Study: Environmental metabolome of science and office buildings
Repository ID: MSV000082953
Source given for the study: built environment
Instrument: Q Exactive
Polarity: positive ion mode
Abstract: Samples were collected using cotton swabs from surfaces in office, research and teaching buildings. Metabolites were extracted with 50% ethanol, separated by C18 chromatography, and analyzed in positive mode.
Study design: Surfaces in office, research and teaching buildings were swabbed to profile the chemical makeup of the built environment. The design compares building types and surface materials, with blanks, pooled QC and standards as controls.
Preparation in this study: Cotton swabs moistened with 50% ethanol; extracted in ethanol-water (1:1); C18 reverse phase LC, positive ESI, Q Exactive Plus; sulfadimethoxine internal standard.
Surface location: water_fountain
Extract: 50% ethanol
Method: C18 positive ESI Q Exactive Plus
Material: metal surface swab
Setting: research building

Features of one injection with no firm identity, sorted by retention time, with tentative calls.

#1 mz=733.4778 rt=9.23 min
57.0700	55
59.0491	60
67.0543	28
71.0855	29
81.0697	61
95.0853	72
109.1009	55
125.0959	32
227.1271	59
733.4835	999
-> Tentative formulas, best first: C44H65N2O7+, score 0.20. By mass alone: 125.0959 C8H13O+, 109.1009 C8H13+, 95.0853 C7H11+, 81.0697 C6H9+, 71.0855 C5H11+, 67.0543 C5H7+, 59.0491 C3H7O+, 57.0700 C4H9+.

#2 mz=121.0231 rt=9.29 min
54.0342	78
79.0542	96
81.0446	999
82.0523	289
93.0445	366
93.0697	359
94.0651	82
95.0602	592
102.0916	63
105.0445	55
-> By mass alone: 54.0342 C3H4N+.

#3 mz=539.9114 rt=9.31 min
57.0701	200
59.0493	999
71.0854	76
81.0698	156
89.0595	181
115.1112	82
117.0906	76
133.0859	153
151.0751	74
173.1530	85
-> By mass alone: 173.1530 C10H21O2+, 133.0859 C6H13O3+, 117.0906 C6H13O2+, 115.1112 C7H15O+, 89.0595 C4H9O2+, 81.0698 C6H9+, 71.0854 C5H11+, 59.0493 C3H7O+, 57.0701 C4H9+. Often a marker: 133.0859 (polyethylene glycol unit), 89.0595 (polyethylene glycol unit); isomers are possible.

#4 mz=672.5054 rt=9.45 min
97.1011	292 = C7H13+
109.1011	473 = C8H13+
125.0959	494 = C8H13O+
189.1119	488 = C9H17O4+
227.1274	999 = C12H19O4+
381.2266	267
399.2375	619 = C21H35O7+
467.3724	349 = C28H51O5+
483.3675	320 = C28H51O6+ (loss of C9H19NO3)
637.4671	239 = C37H65O8+ (loss of H2O + NH3)
-> Best ion formula, uncertain: C37H70NO9+.

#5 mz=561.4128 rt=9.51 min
57.0702	43 = C4H9+
59.0493	236 = C3H7O+
81.0699	38 = C6H9+
87.0440	21 = C4H7O2+
89.0596	20
95.0856	28 = C7H11+
117.0908	26 = C6H13O2+
305.1737	98 = C18H25O4+
319.1872	47 = C17H28NaO4+
561.4122	999 = C32H58NaO6+ (precursor)
-> Best ion formula, uncertain: C32H58NaO6+. Another ion of the same compound would help confirm this. Confidence 0.71.

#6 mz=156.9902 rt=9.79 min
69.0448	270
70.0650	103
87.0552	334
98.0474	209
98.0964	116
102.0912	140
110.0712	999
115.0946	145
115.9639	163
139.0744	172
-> No confident match or formula.

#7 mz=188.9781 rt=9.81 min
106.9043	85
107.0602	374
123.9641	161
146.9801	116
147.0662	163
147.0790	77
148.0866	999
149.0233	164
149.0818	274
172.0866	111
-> Not annotated.

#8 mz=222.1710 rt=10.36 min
73.0284	543
110.0711	533 = C5H8N3+ (loss of C6H12N2)
111.0918	706 = C6H11N2+ (loss of C5H9N3)
112.0869	785 = C5H10N3+ (loss of C6H10N2)
124.0870	539 = C6H10N3+ (loss of C5H10N2)
136.0870	519 = C7H10N3+ (loss of C4H10N2)
138.1023	846 = C7H12N3+ (loss of C4H8N2)
177.1133	519
179.1283	752 = C9H15N4+ (loss of C2H5N)
222.1700	999 = C11H20N5+ (precursor)
-> Ion C11H20N5+, likely [M+H]+ of C11H19N5; structure open. Confidence 0.74.

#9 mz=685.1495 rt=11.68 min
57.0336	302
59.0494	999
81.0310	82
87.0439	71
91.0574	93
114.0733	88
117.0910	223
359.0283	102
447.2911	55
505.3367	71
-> By mass alone: 117.0910 C6H13O2+, 87.0439 C4H7O2+, 59.0494 C3H7O+, 57.0336 C3H5O+.

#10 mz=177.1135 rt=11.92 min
56.0133	271
95.0602	153 = C5H7N2+ (loss of C4H6N2)
96.0555	93 = C4H6N3+ (loss of C5H7N)
97.0395	277
110.0712	96 = C5H8N3+ (loss of C4H5N)
136.0867	110 = C7H10N3+ (loss of C2H3N)
137.0820	999 = C6H9N4+ (loss of C3H4)
138.0662	105
138.1022	158 = C7H12N3+ (loss of C2HN)
155.9744	85
-> Best ion formula, uncertain: C9H13N4+. A better scan would help confirm this. Confidence 0.86.

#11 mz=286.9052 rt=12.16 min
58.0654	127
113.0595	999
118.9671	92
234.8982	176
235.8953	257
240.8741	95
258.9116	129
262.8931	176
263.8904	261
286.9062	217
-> Likely inorganic or metal-containing ion. Confidence 0.80.
